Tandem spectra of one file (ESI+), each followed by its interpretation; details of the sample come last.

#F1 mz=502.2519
70.0658(1.00)[C4H8N+] 199.1079(0.32)[C9H15N2O3+]
227.1027(0.31)[C10H15N2O4+] 229.1184(0.13)[C10H17N2O4+]
344.1811(0.24)
-> Ion C21H36N5O9+, likely [M+H]+ of C21H35N5O9; structure open. Class: Polypeptides. Elutes at 0.9 min.

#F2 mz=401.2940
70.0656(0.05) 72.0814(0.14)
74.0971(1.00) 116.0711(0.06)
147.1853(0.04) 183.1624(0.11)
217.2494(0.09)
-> Low-mass fragments fit 116.0711 C5H10NO2+, 72.0814 C4H10N+. No confident formula. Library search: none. Elutes at 1.0 min.

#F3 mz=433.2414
57.0707(0.03)[C4H9+] 58.9321(0.02)
70.0657(0.09)[C4H8N+] 71.0862(0.06)[C5H11+]
72.0812(0.06)[C4H10N+] 85.1016(0.05)[C6H13+]
86.0969(0.05)[C5H12N+] 124.9063(0.02)
127.0868(0.04)[C6H11N2O+] 138.0527(0.22)[C5H9NNaO2+]
150.0540(0.02) 155.0819(0.04)[C7H11N2O2+]
173.1104(0.03) 173.1283(0.03)[C8H17N2O2+]
235.1051(0.09) 239.1362(0.20)
303.3092(0.03) 303.3437(0.05)
336.1895(0.46)[C15H27N3NaO4+ loss of C5H7NO] 433.2423(1.00)[C20H34N4NaO5+ precursor]
-> [M+Na]+ of C20H34N4O5; a weak lead is CC(C)C(N)C(=O)NC(C(=O)N1CCCC1C(=O)N1CCCC1C(=O)O)C(C)C or something close to it. Class: Polypeptides. Elutes at 1.0 min.
Structure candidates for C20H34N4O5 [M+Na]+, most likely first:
  62% CC(C)C(N)C(=O)NC(C(=O)N1CCCC1C(=O)N1CCCC1C(=O)O)C(C)C
  38% none of these

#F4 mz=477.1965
53.0207(0.03) 70.0658(0.17)[C4H8N+]
84.9603(0.42) 102.9709(0.04)
138.0528(0.22)[C5H9NNaO2+] 140.0685(0.08)[C5H11NNaO2+]
229.1544(0.07)[C11H21N2O3+] 235.0695(0.21)[C9H12N2NaO4+]
237.0952(0.05) 237.1211(0.65)[C10H18N2NaO3+]
253.0869(0.05)[C16H13O3+] 263.0647(0.20)[C10H12N2NaO5+]
271.0969(0.12)[C16H15O4+] 281.0755(0.25)[C10H14N2NaO6+ loss of C10H16N2O2]
289.1068(0.09)[C16H17O5+ loss of C4H13N4NaO3] 299.0916(0.61)[C17H15O5+ loss of C3H15N4NaO3]
303.3339(0.03) 317.1020(0.20)[C17H17O6+ loss of C3H13N4NaO2]
365.8388(0.04) 378.1272(0.71)[C15H21N3NaO7+ loss of C5H9NO]
477.1957(1.00)[C20H30N4NaO8+ precursor]
-> Ion C20H30N4NaO8+, likely [M+Na]+ of C20H30N4O8; structure open. Elutes at 1.1 min.
Structure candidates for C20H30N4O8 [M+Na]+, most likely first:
  21% CC(C)C(NC(=O)C1CCCN1C(=O)C(CCC(=O)O)NC(=O)C1CCC(=O)N1)C(=O)O (in silico)
  79% none of these

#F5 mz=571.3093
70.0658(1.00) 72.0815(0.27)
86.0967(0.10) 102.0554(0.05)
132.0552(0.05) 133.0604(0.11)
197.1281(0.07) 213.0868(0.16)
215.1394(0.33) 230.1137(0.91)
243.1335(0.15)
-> Low-mass fragments fit 102.0554 C4H8NO2+, 86.0967 C5H12N+. No confident formula. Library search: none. Elutes at 1.2 min.

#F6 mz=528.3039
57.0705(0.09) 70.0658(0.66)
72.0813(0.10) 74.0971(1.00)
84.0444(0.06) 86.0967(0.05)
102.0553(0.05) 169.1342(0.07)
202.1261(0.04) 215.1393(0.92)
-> Low-mass fragments fit 169.1342 C9H17N2O+, 86.0967 C5H12N+, 84.0444 C4H6NO+, 72.0813 C4H10N+. No confident formula. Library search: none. Elutes at 1.2 min.

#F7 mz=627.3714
70.0658(1.00)[C4H8N+] 72.0814(0.11)[C4H10N+]
74.0971(0.42)[C4H12N+] 86.0969(0.30)[C5H12N+]
163.9978(0.05) 169.1331(0.19)[C9H17N2O+]
183.1483(0.25) 185.1591(0.14)
197.1279(0.24) 199.1081(0.08)[C9H15N2O3+]
211.1439(0.22)[C11H19N2O2+] 215.1387(0.05)[C10H19N2O3+]
217.1185(0.41)[C9H17N2O4+] 220.9734(0.14)
231.2785(0.05) 292.1999(0.09)
294.1813(0.06)[C15H24N3O3+] 300.1562(0.06)[C13H22N3O5+]
310.2104(0.06) 312.1922(0.14)[C15H26N3O4+]
318.1660(0.12)[C13H24N3O6+] 411.2594(0.23)[C19H39O9+]
-> [M+H]+ of C29H50N6O9; a weak lead is CCC(C)C(NC(=O)C1CCCN1C(=O)C(N)C(C)C)C(=O)NC(C(=O)N1CCCC1C(=O)NC(C(=O)O)C(C)O)C(C)O or something close to it. Class: Polypeptides. Elutes at 1.3 min.
Structure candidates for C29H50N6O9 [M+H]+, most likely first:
  12% CCC(C)C(NC(=O)C1CCCN1C(=O)C(N)C(C)C)C(=O)NC(C(=O)N1CCCC1C(=O)NC(C(=O)O)C(C)O)C(C)O
  3% CC(C)CC(NC(=O)C1CCCN1C(=O)C(N)C(C)C)C(=O)NC(C(=O)N1CCCC1C(=O)NC(C(=O)O)C(C)O)C(C)O (in silico)
  85% none of these

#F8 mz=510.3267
70.0658(0.73)[C4H8N+] 72.0814(0.20)[C4H10N+]
74.0970(0.77)[C4H12N+] 116.0707(0.24)[C5H10NO2+]
171.1491(0.25)[C9H19N2O+] 183.1622(0.27)
197.1276(0.06) 199.1438(0.16)[C10H19N2O2+]
213.1235(1.00)[C10H17N2O3+] 343.7318(0.05)
-> [M+H]+ of C25H43N5O6; probably CC(C)C(N)C(=O)NC(C(=O)NC(C(=O)N1CCCC1C(=O)N1CCCC1C(=O)O)C(C)C)C(C)C or a near isomer. Class: Polypeptides. Elutes at 1.3 min.
Structure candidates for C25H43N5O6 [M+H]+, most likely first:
  76% CC(C)C(N)C(=O)NC(C(=O)NC(C(=O)N1CCCC1C(=O)N1CCCC1C(=O)O)C(C)C)C(C)C
  24% none of these

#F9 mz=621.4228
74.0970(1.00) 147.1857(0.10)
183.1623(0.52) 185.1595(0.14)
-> Low-mass fragments fit 74.0970 C4H12N+. Formula candidates: C33H57N4O7+ (69% of fragment height). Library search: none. Elutes at 1.4 min.

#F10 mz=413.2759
57.0705(0.10)[C4H9+] 70.0658(0.40)[C4H8N+]
72.0816(0.22)[C4H10N+] 74.0971(1.00)[C4H12N+]
86.0969(0.20)[C5H12N+] 98.0603(0.10)[C5H8NO+]
116.0709(0.53)[C5H10NO2+] 126.0551(0.20)[C6H8NO2+]
132.1015(0.15)[C6H14NO2+] 171.1487(0.11)[C9H19N2O+]
181.0969(0.13)[C9H13N2O2+] 197.1284(0.26)[C10H17N2O2+]
199.1434(0.10) 209.0914(0.10)
215.1378(0.04) 225.1239(0.08)[C11H17N2O3+ loss of C9H20N2O2]
303.3417(0.06)
-> Tentative composition C20H37N4O5+. The call may need more than this one scan. Elutes at 1.5 min.

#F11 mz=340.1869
70.0658(1.00)[C4H8N+] 84.0449(0.19)[C4H6NO+]
86.0970(0.54)[C5H12N+] 98.0605(0.08)[C5H8NO+]
116.0710(0.13)[C5H10NO2+] 126.0552(0.10)[C6H8NO2+]
132.1021(0.22)[C6H14NO2+] 181.0972(0.53)[C9H13N2O2+ loss of C7H13NO3]
197.1284(0.06)[C10H17N2O2+ loss of C6H9NO3] 209.0920(0.22)[C10H13N2O3+ loss of C6H13NO2]
229.1545(0.04)[C11H21N2O3+ loss of C5H5NO2]
-> [M+H]+ of C16H25N3O5; a weak lead is CCC(C)C(NC(=O)C1CCC(=O)N1)C(=O)N1CCCC1C(=O)O or something close to it. Elutes at 1.5 min.
Structure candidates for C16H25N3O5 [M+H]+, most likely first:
  6% CCC(C)C(NC(=O)C1CCC(=O)N1)C(=O)N1CCCC1C(=O)O
  3% CC(C)CC(NC(=O)C1CCCN1C(=O)C1CCC(=O)N1)C(=O)O (in silico)
  3% CCC(C)C(NC(=O)C1CCCN1C(=O)C1CCC(=O)N1)C(=O)O (in silico)
  88% none of these

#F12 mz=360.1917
70.0658(1.00)[C4H8N+] 116.0709(0.14)[C5H10NO2+]
120.0810(0.11)[C8H10N+] 144.0810(0.04)[C10H10N+]
169.0760(0.25)[C11H9N2+ loss of C8H17NO4] 197.0709(0.10)[C12H9N2O+ loss of C7H17NO3]
215.0817(0.09)[C12H11N2O2+ loss of C7H15NO2] 217.1335(0.30)[C13H17N2O+ loss of C6H9NO3]
245.1284(0.06)[C14H17N2O2+ loss of C5H9NO2] 263.1389(0.16)[C14H19N2O3+ loss of C5H7NO]
-> [M+H]+ of C19H25N3O4; probably Pro-Phe-Pro, O=C(NC(Cc1ccccc1)C(=O)N1CCCC1C(=O)O)C1CCCN1 or a near isomer. Class: Polypeptides. Elutes at 1.5 min.
Structure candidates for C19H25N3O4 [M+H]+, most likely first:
  73% Pro-Phe-Pro, O=C(NC(Cc1ccccc1)C(=O)N1CCCC1C(=O)O)C1CCCN1
  5% Phe-Pro-Pro, NC(Cc1ccccc1)C(=O)N1CCCC1C(=O)N1CCCC1C(=O)O
  22% none of these

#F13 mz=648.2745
60.0450(0.07)[C2H6NO+] 69.0704(0.05)[C5H9+]
70.0658(0.08)[C4H8N+] 74.0971(0.06)[C4H12N+]
84.0448(0.12)[C4H6NO+] 86.0970(1.00)[C5H12N+]
102.0554(0.65)[C4H8NO2+] 154.0496(0.08)[C7H8NO3+]
172.0600(0.14)[C7H10NO4+] 173.1281(0.16)[C8H17N2O2+]
181.0613(0.05)[C8H9N2O3+] 199.0714(0.06)[C8H11N2O4+]
200.0557(0.05)[C8H10NO5+] 217.2493(0.31)
241.0811(0.05) 311.0871(0.06)
329.0973(0.26) 380.1052(0.04)
398.1197(0.30)[C16H20N3O9+] 416.1293(0.12)
-> Ion C26H42N5O14+, likely [M+H]+ of C26H41N5O14; structure open. Class: Carboxylic acids and derivatives. Elutes at 1.6 min.

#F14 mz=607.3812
70.0658(0.91)[C4H8N+] 72.0813(0.10)[C4H10N+]
116.0709(0.17)[C5H10NO2+] 169.1337(0.61)[C9H17N2O+]
197.1285(0.87)[C10H17N2O2+] 213.1235(1.00)[C10H17N2O3+]
296.1973(0.52)[C15H26N3O3+] 367.2694(0.07)[C18H39O7+]
395.2642(0.12)
-> [M+H]+ of C30H50N6O7; a weak lead is CC(C)C(NC(=O)C1CCCN1)C(=O)NC(C(=O)NC(C(=O)N1CCCC1C(=O)N1CCCC1C(=O)O)C(C)C)C(C)C or something close to it. Elutes at 1.6 min.
Structure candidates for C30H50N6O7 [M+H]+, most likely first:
  62% CC(C)C(NC(=O)C1CCCN1)C(=O)NC(C(=O)NC(C(=O)N1CCCC1C(=O)N1CCCC1C(=O)O)C(C)C)C(C)C
  38% none of these

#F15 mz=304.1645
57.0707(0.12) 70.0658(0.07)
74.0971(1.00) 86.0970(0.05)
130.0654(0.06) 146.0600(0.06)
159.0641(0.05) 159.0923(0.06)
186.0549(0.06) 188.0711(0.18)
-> Low-mass fragments fit 159.0923 C10H11N2+, 146.0600 C9H8NO+, 130.0654 C9H8N+, 86.0970 C5H12N+. No confident formula. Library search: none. Elutes at 1.7 min.

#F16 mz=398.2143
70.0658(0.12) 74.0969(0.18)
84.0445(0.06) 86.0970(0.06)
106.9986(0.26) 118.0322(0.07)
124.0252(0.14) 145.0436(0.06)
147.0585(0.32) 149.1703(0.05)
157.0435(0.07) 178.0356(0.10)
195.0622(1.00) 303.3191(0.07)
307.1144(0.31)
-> Low-mass fragments fit 86.0970 C5H12N+, 84.0445 C4H6NO+, 74.0969 C4H12N+. No confident formula. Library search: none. Elutes at 2.0 min.

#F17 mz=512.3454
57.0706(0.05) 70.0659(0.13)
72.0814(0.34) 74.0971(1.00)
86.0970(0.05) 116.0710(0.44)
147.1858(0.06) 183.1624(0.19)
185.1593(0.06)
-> Low-mass fragments fit 116.0710 C5H10NO2+, 72.0814 C4H10N+. No confident formula. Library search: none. Elutes at 2.0 min.

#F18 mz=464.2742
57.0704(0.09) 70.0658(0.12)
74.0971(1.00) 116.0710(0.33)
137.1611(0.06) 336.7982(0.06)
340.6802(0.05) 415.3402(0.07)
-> Low-mass fragments fit 116.0710 C5H10NO2+, 57.0704 C4H9+. No confident formula. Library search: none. Elutes at 3.1 min.

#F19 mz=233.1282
86.0604(0.09)[C4H8NO+ loss of C9H9NO] 91.0546(0.09)[C7H7+ loss of C6H10N2O2]
120.0810(1.00)[C8H10N+ loss of C5H7NO2] 131.0491(0.08)[C9H7O+ loss of C4H10N2O]
146.0607(0.05)[C9H8NO+ loss of C4H9NO] 233.1311(0.16)[C13H17N2O2+ precursor]
-> Ion C13H17N2O2+, likely [M+H]+ of C13H16N2O2; structure open. Elutes at 3.2 min.
Structure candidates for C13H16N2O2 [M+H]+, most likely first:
  9% NC(Cc1ccccc1)C(=O)N1CCCC1=O (in silico)
  4% 3-benzyl-1,6-dimethylpiperazine-2,5-dione, CC1C(=O)NC(Cc2ccccc2)C(=O)N1C
  87% none of these

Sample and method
Species: Bacillus subtilis
Sample: treatment: sulfamethoxazole
Study: ChemProp2-Xenobiotic Metabolism
